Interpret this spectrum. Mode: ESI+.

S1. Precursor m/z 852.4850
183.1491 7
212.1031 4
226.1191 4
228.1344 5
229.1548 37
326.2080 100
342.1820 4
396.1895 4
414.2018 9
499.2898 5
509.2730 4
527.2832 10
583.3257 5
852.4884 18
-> Best ion formula, uncertain: C44H66N7O10+. This ion alone may not settle the call. Elutes at 317 s.
Peak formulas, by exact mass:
852.4884 C44H66N7O10+ (precursor)
414.2018 C22H28N3O5+
229.1548 C11H21N2O3+
228.1344 C10H18N3O3+
226.1191 C10H16N3O3+
183.1491 C10H19N2O+

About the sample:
Source: Escherichia coli
Instrument: Orbitrap ID-X
Medium: LB
Method: Orbitrap ID-X LC-MS/MS
Extract: XAD resin
Project: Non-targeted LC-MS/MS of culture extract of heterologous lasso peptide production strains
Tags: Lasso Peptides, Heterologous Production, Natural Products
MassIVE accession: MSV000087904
